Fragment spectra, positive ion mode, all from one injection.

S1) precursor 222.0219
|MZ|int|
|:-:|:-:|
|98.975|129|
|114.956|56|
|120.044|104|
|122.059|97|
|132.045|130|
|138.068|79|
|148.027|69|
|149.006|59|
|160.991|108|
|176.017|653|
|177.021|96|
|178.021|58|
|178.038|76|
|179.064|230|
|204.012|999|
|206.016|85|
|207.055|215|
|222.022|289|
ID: Likely formula C10H7NO3S ([M+H]+, ion C10H8NO3S+). A better scan would help confirm this. (p = 0.77). Retention time: 253 s.
Ranked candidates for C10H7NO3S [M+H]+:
- Aeruginoic acid, O=C(O)c1csc(-c2ccccc2O)n1 (14%)
- other (86%)
Annotated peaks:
- 222.022: C10H8NO3S+ precursor
- 204.012: C10H6NO2S+ (loss of H2O)
- 176.017: C9H6NOS+ (loss of CH2O2)
- 149.006: C8H5OS+ (loss of C2H3NO2)
- 120.044: C7H6NO+ (loss of C3H2O2S)

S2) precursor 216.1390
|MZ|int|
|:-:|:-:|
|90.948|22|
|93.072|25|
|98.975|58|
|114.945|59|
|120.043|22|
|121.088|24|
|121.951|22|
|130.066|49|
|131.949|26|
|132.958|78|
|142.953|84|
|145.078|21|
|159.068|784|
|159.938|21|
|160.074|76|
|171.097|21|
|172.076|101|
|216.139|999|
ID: Likely formula C14H17NO ([M+H]+, ion C14H18NO+). A better scan would help confirm this. (p = 0.83). Retention time: 258 s.
Ranked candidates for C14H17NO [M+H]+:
- Pseudane V, CCCCCc1cc(=O)c2ccccc2[nH]1 (30%)
- 2-isopentylquinoline-4-one, CC(C)CCc1cc(=O)c2ccccc2[nH]1 (7%)
- other (63%)
Annotated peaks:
- 216.139: C14H18NO+ precursor
- 172.076: C11H10NO+ (loss of C3H8)
- 159.068: C10H9NO+•

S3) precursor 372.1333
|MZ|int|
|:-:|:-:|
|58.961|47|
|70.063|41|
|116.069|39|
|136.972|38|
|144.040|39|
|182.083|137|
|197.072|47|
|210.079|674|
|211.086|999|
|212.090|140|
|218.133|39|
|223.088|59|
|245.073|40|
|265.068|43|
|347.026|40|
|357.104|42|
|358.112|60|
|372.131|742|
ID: No annotation. Retention time: 238 s.

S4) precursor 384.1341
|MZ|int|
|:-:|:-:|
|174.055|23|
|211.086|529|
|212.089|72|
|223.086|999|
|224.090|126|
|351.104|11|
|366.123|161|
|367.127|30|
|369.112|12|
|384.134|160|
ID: Ion formula probably C23H18N3O3+. A better scan would help confirm this. (p = 0.73). Retention time: 228 s.
Annotated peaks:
- 384.134: C23H18N3O3+ precursor
- 366.123: C23H16N3O2+ (loss of H2O)
- 223.086: C14H11N2O+ (loss of C9H7NO2)
- 211.086: C13H11N2O+ (loss of C10H7NO2)

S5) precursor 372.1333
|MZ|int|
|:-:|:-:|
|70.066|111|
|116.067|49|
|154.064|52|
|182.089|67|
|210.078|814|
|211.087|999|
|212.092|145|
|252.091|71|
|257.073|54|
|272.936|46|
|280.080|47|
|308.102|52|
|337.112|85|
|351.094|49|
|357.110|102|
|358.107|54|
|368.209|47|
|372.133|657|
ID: No confident match or formula. Retention time: 219 s.

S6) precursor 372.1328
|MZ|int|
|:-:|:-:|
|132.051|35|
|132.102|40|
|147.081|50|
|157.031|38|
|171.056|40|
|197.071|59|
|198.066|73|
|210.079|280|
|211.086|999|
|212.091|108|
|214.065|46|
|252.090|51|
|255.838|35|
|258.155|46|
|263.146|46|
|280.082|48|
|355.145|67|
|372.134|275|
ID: Tentatively O=C(Nc1cccc(C(F)(F)F)c1)c1ccccc1NCc1ccncc1 (C20H16F3N3O, [M+H]+). A better scan would help confirm this. (p = 0.58). Retention time: 246 s.
Ranked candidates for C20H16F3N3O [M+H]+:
- O=C(Nc1cccc(C(F)(F)F)c1)c1ccccc1NCc1ccncc1 (58%)
- other (42%)
Annotated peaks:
- 372.134: C20H17F3N3O+ precursor
- 211.086: C13H11N2O+ (loss of C7H6F3N)
- 210.079: C13H10N2O+•
- 198.066: C11H8N3O+ (loss of C9H9F3)
- 197.071: C12H9N2O+ (loss of C8H8F3N)
- 147.081: C10H11O+

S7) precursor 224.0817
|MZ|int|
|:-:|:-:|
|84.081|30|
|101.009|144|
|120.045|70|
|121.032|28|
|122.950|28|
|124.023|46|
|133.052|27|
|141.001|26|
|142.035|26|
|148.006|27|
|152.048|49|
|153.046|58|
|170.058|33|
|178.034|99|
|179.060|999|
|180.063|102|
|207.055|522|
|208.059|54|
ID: [M+H]+ of C13H9N3O, probably phenazine-1-carboxamide, NC(=O)c1cccc2nc3ccccc3nc12. A better scan would help confirm this. (p = 0.73). Retention time: 235 s.
Ranked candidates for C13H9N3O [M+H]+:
- phenazine-1-carboxamide, NC(=O)c1cccc2nc3ccccc3nc12 (73%)
- other (27%)
Annotated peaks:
- 207.055: C13H7N2O+ (loss of NH3)
- 179.060: C12H7N2+ (loss of CH3NO)
- 152.048: C11H6N+ (loss of C2H4N2O)
- 120.045: C7H6NO+ (loss of C6H4N2)

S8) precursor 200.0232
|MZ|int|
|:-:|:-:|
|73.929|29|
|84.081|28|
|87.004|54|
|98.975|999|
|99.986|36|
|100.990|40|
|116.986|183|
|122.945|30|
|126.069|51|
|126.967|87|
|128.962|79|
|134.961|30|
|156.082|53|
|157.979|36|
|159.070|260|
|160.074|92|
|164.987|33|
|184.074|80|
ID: Reads as inorganic or metal-containing ion. (p = 0.80). Retention time: 220 s.

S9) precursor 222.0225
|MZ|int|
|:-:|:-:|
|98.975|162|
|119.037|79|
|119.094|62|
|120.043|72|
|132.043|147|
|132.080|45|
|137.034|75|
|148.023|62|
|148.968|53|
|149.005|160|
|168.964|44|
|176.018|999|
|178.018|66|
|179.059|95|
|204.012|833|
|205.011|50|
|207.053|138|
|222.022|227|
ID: Ion formula probably C10H8NO3S+. A better scan would help confirm this. Retention time: 256 s.

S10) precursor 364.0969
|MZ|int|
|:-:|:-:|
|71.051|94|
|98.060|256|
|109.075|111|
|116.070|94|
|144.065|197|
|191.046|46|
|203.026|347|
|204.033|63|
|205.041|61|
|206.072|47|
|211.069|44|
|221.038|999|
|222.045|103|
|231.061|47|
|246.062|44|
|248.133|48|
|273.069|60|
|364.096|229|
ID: Ion formula probably C16H18N3O5S+. A better scan would help confirm this. (p = 0.79). Retention time: 241 s.
Annotated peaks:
- 364.096: C16H18N3O5S+ precursor
- 273.069: C14H13N2O2S+ (loss of C2H5NO3)
- 222.045: C10H10N2O2S+•
- 221.038: C10H9N2O2S+ (loss of C6H9NO3)
- 204.033: C7H10NO4S+ (loss of C9H8N2O)
- 144.065: C6H10NO3+
- 116.070: C5H10NO2+
- 109.075: C6H9N2+
- 98.060: C5H8NO+

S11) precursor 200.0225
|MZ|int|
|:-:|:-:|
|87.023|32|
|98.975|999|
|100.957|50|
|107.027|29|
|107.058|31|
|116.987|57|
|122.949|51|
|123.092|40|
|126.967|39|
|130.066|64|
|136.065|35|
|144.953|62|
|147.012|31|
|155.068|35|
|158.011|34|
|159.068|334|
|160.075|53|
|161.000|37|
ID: Reads as inorganic or metal-containing ion. (p = 0.80). Retention time: 224 s.

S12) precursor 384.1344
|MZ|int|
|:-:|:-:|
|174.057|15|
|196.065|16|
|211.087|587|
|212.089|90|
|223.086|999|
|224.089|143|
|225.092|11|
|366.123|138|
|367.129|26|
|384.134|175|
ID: Ion formula probably C23H18N3O3+. A better scan would help confirm this. (p = 0.66). Retention time: 223 s.
Annotated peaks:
- 384.134: C23H18N3O3+ precursor
- 366.123: C23H16N3O2+ (loss of H2O)
- 223.086: C14H11N2O+ (loss of C9H7NO2)
- 211.087: C13H11N2O+ (loss of C10H7NO2)

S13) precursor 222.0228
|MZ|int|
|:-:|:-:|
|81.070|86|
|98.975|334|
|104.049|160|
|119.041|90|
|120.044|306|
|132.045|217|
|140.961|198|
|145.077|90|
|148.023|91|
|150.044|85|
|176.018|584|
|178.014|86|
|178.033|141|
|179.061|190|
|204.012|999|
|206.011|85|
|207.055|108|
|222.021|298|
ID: Neutral losses: H2O to 204.012, CO2 to 178.033, CH2O2 to 176.018. Retention time: 249 s.

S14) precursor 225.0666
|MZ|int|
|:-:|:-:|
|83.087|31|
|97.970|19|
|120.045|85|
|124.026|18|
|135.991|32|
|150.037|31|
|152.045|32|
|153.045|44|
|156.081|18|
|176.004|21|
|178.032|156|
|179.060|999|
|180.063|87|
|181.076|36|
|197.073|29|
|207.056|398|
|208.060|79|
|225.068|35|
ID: Tentatively phenazine-1-carboxylic acid, O=C(O)c1cccc2nc3ccccc3nc12 (C13H8N2O2, [M+H]+). A better scan would help confirm this. (p = 0.56). Retention time: 249 s.
Ranked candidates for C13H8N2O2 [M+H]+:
- phenazine-1-carboxylic acid, O=C(O)c1cccc2nc3ccccc3nc12 (56%)
- other (44%)
Annotated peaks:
- 225.068: C13H9N2O2+ precursor
- 179.060: C12H7N2+ (loss of CH2O2)
- 120.045: C7H6NO+ (loss of C6H3NO)

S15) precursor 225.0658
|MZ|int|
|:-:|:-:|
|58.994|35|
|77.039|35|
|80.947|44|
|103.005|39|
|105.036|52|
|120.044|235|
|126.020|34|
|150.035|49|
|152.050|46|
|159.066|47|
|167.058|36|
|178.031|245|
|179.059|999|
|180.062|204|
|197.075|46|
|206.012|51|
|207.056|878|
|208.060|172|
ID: [M+H]+ of C13H8N2O2, probably phenazine-1-carboxylic acid, O=C(O)c1cccc2nc3ccccc3nc12. A better scan would help confirm this. (p = 0.87). Retention time: 248 s.
Ranked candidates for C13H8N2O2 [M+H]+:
- phenazine-1-carboxylic acid, O=C(O)c1cccc2nc3ccccc3nc12 (87%)
- other (13%)
Annotated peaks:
- 207.056: C13H7N2O+ (loss of H2O)
- 179.059: C12H7N2+ (loss of CH2O2)
- 120.044: C7H6NO+ (loss of C6H3NO)

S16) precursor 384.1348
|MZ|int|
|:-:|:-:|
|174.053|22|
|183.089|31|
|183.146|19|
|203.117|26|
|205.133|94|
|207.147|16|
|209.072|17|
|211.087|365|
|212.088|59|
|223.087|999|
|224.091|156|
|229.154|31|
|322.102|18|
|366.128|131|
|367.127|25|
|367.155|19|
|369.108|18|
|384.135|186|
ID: Ion formula probably C23H18N3O3+. A better scan would help confirm this. (p = 0.61). Retention time: 216 s.
Annotated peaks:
- 384.135: C23H18N3O3+ precursor
- 223.087: C14H11N2O+ (loss of C9H7NO2)
- 211.087: C13H11N2O+ (loss of C10H7NO2)

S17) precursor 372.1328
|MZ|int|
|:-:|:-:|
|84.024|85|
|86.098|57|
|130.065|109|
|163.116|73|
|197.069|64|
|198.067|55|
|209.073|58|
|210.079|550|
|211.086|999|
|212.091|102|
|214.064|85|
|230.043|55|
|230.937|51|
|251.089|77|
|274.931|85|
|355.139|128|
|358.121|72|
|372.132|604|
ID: Tentatively O=C(Nc1cccc(C(F)(F)F)c1)c1ccccc1NCc1ccncc1 (C20H16F3N3O, [M+H]+). A better scan would help confirm this. (p = 0.60). Retention time: 245 s.
Ranked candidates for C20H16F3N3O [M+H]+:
- O=C(Nc1cccc(C(F)(F)F)c1)c1ccccc1NCc1ccncc1 (60%)
- other (40%)
Annotated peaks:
- 372.132: C20H17F3N3O+ precursor
- 211.086: C13H11N2O+ (loss of C7H6F3N)
- 210.079: C13H10N2O+•
- 130.065: C9H8N+
- 84.024: C4H3FN+

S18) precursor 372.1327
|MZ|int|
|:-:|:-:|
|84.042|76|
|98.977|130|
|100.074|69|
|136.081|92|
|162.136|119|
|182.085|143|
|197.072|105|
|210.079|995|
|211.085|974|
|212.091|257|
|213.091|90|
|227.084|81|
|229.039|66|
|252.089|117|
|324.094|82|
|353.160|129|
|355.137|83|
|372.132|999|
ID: Tentatively O=C(Nc1cccc(C(F)(F)F)c1)c1ccccc1NCc1ccncc1 (C20H16F3N3O, [M+H]+). A better scan would help confirm this. (p = 0.58). Retention time: 243 s.
Ranked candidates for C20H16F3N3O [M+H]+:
- O=C(Nc1cccc(C(F)(F)F)c1)c1ccccc1NCc1ccncc1 (58%)
- other (42%)
Annotated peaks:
- 372.132: C20H17F3N3O+ precursor
- 324.094: C18H12F2N3O+ (loss of C2H5F)
- 227.084: C18H11+ (loss of C2H6F3N3O)
- 211.085: C13H11N2O+ (loss of C7H6F3N)
- 210.079: C13H10N2O+•

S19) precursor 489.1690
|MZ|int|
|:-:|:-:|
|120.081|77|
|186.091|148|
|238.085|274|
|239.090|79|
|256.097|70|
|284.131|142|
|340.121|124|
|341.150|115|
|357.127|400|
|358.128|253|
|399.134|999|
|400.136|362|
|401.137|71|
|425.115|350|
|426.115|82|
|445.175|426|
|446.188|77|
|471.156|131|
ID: Neutral losses: C5H8O4 to 357.127. By mass alone: 120.081 C8H10N+. Retention time: 217 s.

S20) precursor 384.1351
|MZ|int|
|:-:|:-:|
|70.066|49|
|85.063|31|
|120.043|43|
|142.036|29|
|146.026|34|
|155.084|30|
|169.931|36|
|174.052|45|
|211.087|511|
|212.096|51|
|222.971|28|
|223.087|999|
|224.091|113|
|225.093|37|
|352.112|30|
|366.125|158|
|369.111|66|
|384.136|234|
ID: Ion formula probably C23H18N3O3+. A better scan would help confirm this. (p = 0.59). Retention time: 240 s.
Annotated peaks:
- 384.136: C23H18N3O3+ precursor
- 223.087: C14H11N2O+ (loss of C9H7NO2)
- 211.087: C13H11N2O+ (loss of C10H7NO2)

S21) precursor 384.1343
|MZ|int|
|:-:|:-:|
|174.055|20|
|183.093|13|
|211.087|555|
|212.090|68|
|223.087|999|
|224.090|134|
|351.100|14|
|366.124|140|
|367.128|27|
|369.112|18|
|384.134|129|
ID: Ion formula probably C23H18N3O3+. A better scan would help confirm this. (p = 0.72). Retention time: 230 s.
Annotated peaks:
- 384.134: C23H18N3O3+ precursor
- 366.124: C23H16N3O2+ (loss of H2O)
- 223.087: C14H11N2O+ (loss of C9H7NO2)
- 211.087: C13H11N2O+ (loss of C10H7NO2)

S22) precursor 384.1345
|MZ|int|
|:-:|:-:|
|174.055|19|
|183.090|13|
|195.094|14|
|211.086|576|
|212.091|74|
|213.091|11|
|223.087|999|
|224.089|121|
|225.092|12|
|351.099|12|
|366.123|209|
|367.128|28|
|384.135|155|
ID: Ion formula probably C23H18N3O3+. A better scan would help confirm this. (p = 0.68). Retention time: 221 s.
Annotated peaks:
- 384.135: C23H18N3O3+ precursor
- 366.123: C23H16N3O2+ (loss of H2O)
- 223.087: C14H11N2O+ (loss of C9H7NO2)
- 211.086: C13H11N2O+ (loss of C10H7NO2)

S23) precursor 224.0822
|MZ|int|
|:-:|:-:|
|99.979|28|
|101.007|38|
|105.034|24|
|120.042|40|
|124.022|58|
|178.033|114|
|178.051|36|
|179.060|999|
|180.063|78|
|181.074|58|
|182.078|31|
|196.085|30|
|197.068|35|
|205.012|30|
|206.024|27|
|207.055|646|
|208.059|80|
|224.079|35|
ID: [M+H]+ of C13H9N3O, probably phenazine-1-carboxamide, NC(=O)c1cccc2nc3ccccc3nc12. A better scan would help confirm this. (p = 0.87). Retention time: 237 s.
Ranked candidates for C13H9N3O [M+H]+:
- phenazine-1-carboxamide, NC(=O)c1cccc2nc3ccccc3nc12 (87%)
- other (13%)
Annotated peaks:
- 224.079: C13H10N3O+ precursor
- 207.055: C13H7N2O+ (loss of NH3)
- 179.060: C12H7N2+ (loss of CH3NO)

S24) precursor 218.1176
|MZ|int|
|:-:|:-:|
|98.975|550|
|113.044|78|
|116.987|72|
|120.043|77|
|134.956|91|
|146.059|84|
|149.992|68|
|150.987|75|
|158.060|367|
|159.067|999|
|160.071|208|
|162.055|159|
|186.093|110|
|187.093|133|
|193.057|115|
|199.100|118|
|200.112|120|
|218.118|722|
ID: Likely formula C13H15NO2 ([M+H]+, ion C13H16NO2+). A better scan would help confirm this. (p = 0.91). Retention time: 234 s.
Ranked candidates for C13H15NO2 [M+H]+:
- 2-butyl-1-hydroxyquinolin-4-one, CCCCc1cc(=O)c2ccccc2n1O (13%)
- CC(C)Cc1cc(=O)c2ccccc2n1O (in silico) (5%)
- other (82%)
Annotated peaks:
- 218.118: C13H16NO2+ precursor
- 199.100: C13H13NO+•
- 162.055: C9H8NO2+ (loss of C4H8)
- 159.067: C10H9NO+•
- 158.060: C10H8NO+ (loss of C3H8O)
- 146.059: C9H8NO+ (loss of C4H8O)

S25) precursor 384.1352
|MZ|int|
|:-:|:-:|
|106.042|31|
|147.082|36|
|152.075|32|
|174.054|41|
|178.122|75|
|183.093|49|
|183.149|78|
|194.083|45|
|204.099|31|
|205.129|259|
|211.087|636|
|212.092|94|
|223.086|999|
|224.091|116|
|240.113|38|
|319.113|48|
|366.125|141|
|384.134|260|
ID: Ion formula probably C23H18N3O3+. A better scan would help confirm this. (p = 0.66). Retention time: 214 s.
Annotated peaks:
- 384.134: C23H18N3O3+ precursor
- 223.086: C14H11N2O+ (loss of C9H7NO2)
- 211.087: C13H11N2O+ (loss of C10H7NO2)

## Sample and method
Organism: Pseudomonas aeruginosa
Instrument: impact
Study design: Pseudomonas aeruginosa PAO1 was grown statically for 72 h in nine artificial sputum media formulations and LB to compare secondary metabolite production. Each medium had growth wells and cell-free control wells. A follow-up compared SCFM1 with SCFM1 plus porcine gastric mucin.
This injection: setting: static 24-well plate, 37 C; strain: PAO1; medium: LB; time: 72 h
Study: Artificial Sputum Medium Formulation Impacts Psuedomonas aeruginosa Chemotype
